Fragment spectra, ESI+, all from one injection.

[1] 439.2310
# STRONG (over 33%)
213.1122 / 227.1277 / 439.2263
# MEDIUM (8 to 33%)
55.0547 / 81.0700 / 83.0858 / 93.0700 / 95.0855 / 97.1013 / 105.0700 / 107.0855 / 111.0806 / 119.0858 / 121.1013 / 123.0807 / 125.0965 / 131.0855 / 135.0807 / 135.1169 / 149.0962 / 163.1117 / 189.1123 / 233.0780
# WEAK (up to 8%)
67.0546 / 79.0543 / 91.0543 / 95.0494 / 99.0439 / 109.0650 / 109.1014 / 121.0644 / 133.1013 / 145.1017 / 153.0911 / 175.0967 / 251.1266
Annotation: By mass alone: 163.1117 C11H15O+, 149.0962 C10H13O+, 145.1017 C11H13+, 135.1169 C10H15+, 135.0807 C9H11O+, 133.1013 C10H13+, 131.0855 C10H11+, 125.0965 C8H13O+, 123.0807 C8H11O+, 121.1013 C9H13+, 119.0858 C9H11+, 111.0806 C7H11O+, 109.1014 C8H13+, 109.0650 C7H9O+, 107.0855 C8H11+, 105.0700 C8H9+, 99.0439 C5H7O2+, 97.1013 C7H13+, 95.0855 C7H11+, 95.0494 C6H7O+, 93.0700 C7H9+, 91.0543 C7H7+, 83.0858 C6H11+, 81.0700 C6H9+, 79.0543 C6H7+, 67.0546 C5H7+, 55.0547 C4H7+. Ranked ion formulas (unconfirmed): C23H35O8+ (score 0.18, explains 96%). Retention 4.1 min.

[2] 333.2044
# STRONG (over 33%)
333.2046 [precursor]
# MEDIUM (8 to 33%)
177.0292
# WEAK (up to 8%)
60.0449 / 67.0547 [C5H7+] / 81.0701 [C6H9+] / 93.0700 [C7H9+] / 95.0492 [C6H7O+] / 95.0851 [C7H11+] / 97.0650 [C6H9O+] / 99.0442 [C5H7O2+] / 99.0803 [C6H11O+] / 107.0855 [C8H11+] / 109.0647 [C7H9O+] / 109.1014 [C8H13+] / 119.0854 [C9H11+] / 121.1012 [C9H13+] / 123.0419 [C5H8NaO2+] / 123.0800 [C8H11O+] / 125.0960 [C8H13O+] / 133.1011 [C10H13+] / 135.1171 [C10H15+] / 137.0597 [C8H9O2+] / 140.0140 / 145.1011 [C11H13+] / 149.0960 [C10H13O+] / 153.0909 [C9H13O2+] / 159.1169 [C12H15+] / 163.1125 [C11H15O+] / 175.1117 [C12H15O+] / 178.0320 / 187.1123 / 205.1211 / 275.1617 [C15H24NaO3+ loss of C3H6O] / 315.1603 / 315.1949 / 315.2311
Annotation: Ion formula probably C18H30NaO4+. Another ion of the same compound would help confirm this. Estimated probability 0.78. Retention 4.1 min.

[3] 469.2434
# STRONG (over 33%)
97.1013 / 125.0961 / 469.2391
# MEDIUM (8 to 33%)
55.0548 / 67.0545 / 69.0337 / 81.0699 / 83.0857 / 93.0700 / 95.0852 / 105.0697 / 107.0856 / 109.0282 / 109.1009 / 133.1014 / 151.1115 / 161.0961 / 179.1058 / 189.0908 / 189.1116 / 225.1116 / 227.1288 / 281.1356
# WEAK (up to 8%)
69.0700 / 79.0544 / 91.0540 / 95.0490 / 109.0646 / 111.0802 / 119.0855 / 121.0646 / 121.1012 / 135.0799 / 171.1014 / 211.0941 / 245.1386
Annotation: By mass alone: 171.1014 C9H15O3+, 151.1115 C10H15O+, 133.1014 C10H13+, 125.0961 C8H13O+, 121.1012 C9H13+, 121.0646 C8H9O+, 119.0855 C9H11+, 111.0802 C7H11O+, 109.1009 C8H13+, 109.0646 C7H9O+, 109.0282 C6H5O2+, 107.0856 C8H11+, 105.0697 C8H9+, 97.1013 C7H13+, 95.0852 C7H11+, 95.0490 C6H7O+, 93.0700 C7H9+, 91.0540 C7H7+, 83.0857 C6H11+, 81.0699 C6H9+, 79.0544 C6H7+, 69.0700 C5H9+, 69.0337 C4H5O+, 67.0545 C5H7+, 55.0548 C4H7+. Retention 4.1 min.

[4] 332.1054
# STRONG (over 33%)
140.0141 / 177.0289 [C4H11NaO4P+] / 332.1056 [precursor]
# MEDIUM (8 to 33%)
60.0448 [C2H6NO+]
# WEAK (up to 8%)
122.0034 [C4H5NNaS+] / 135.1167 / 195.0401 / 314.2701
Annotation: Ion formula probably C12H24NNaO4PS+. Estimated probability 0.52. Retention 4.1 min.

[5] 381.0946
# STRONG (over 33%)
233.0786 [C11H14NaO4+] / 381.0947 [precursor]
# WEAK (up to 8%)
71.0495 / 81.0700 / 95.0490 / 125.0961 / 127.1119 / 155.1065
Annotation: Ion formula probably C19H18NaO7+. A better scan would help confirm this. Estimated probability 0.73. Retention 4.1 min.

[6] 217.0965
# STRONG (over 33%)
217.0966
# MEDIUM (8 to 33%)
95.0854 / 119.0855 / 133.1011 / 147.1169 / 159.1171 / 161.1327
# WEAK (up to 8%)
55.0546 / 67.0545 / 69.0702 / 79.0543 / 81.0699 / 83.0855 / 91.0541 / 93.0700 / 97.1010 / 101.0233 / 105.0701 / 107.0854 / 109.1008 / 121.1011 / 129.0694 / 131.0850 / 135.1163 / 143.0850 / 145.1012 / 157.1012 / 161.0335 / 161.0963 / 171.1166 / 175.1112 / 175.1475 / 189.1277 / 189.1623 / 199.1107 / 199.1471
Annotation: Mass differences fit C4H8 to 161.0335. By mass alone: 145.1012 C11H13+, 143.0850 C11H11+, 135.1163 C10H15+, 133.1011 C10H13+, 131.0850 C10H11+, 129.0694 C10H9+, 121.1011 C9H13+, 119.0855 C9H11+, 109.1008 C8H13+, 107.0854 C8H11+, 105.0701 C8H9+, 97.1010 C7H13+, 95.0854 C7H11+, 93.0700 C7H9+, 91.0541 C7H7+, 83.0855 C6H11+, 81.0699 C6H9+, 79.0543 C6H7+, 69.0702 C5H9+, 67.0545 C5H7+, 55.0546 C4H7+. Retention 4.1 min.

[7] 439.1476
# STRONG (over 33%)
95.0855 [C7H11+] / 121.1011 [C9H13+] / 125.0960 [C8H13O+] / 149.0962 [C10H13O+] / 213.1122 [C11H17O4+] / 227.1290 [C13H18NNaO+•] / 233.0785 [C11H14NaO4+] / 439.1467 [precursor]
# MEDIUM (8 to 33%)
69.0703 [C5H9+] / 79.0546 [C6H7+] / 81.0700 [C6H9+] / 83.0493 [C5H7O+] / 83.0857 [C6H11+] / 93.0700 [C7H9+] / 95.0491 [C6H7O+] / 97.1013 [C7H13+] / 99.0439 [C5H7O2+] / 105.0700 [C8H9+] / 107.0856 [C8H11+] / 109.1011 [C8H13+] / 111.0805 [C7H11O+] / 119.0854 [C9H11+] / 123.0803 [C8H11O+] / 131.0855 [C10H11+] / 133.1014 [C10H13+] / 135.0805 [C9H11O+] / 135.1172 [C10H15+] / 137.0964 [C9H13O+] / 145.1013 [C11H13+] / 151.1127 [C10H15O+] / 153.0907 [C9H13O2+] / 163.1113 [C11H15O+] / 189.1126 [C9H17O4+] / 201.1631 [C15H21+] / 251.1241 [C9H19N2O6+] / 317.1108 [C14H18N2NaO5+]
Annotation: Likely formula C21H24N2O7 ([M+Na]+, ion C21H24N2NaO7+). Class: Benzene and substituted derivatives. A better scan would help confirm this. Estimated probability 0.89. Retention 4.1 min.

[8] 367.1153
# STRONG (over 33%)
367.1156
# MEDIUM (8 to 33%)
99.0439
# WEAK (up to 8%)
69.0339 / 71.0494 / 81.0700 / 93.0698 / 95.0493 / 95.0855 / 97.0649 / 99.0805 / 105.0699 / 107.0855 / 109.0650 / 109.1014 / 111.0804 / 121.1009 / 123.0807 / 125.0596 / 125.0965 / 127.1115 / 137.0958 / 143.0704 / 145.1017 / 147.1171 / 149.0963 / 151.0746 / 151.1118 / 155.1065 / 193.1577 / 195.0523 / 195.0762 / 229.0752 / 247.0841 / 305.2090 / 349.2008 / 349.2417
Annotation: By mass alone: 155.1065 C9H15O2+, 151.1118 C10H15O+, 149.0963 C10H13O+, 147.1171 C11H15+, 145.1017 C11H13+, 143.0704 C7H11O3+, 137.0958 C9H13O+, 127.1115 C8H15O+, 125.0965 C8H13O+, 125.0596 C7H9O2+, 123.0807 C8H11O+, 121.1009 C9H13+, 111.0804 C7H11O+, 109.1014 C8H13+, 109.0650 C7H9O+, 107.0855 C8H11+, 105.0699 C8H9+, 99.0805 C6H11O+, 99.0439 C5H7O2+, 97.0649 C6H9O+, 95.0855 C7H11+, 95.0493 C6H7O+, 93.0698 C7H9+, 81.0700 C6H9+, 71.0494 C4H7O+, 69.0339 C4H5O+. Retention 4.1 min.

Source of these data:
Organism: Homo sapiens
Instrument: Q Exactive
Sample: treatment: bacteriophage therapy with antibiotics; method: C18 reverse phase, positive ESI, Q Exactive; clinical group: Staphylococcus aureus device infection; material: saliva swab; time: day 23; extract: methanol-water (4:1)
Project: Bacteriophage
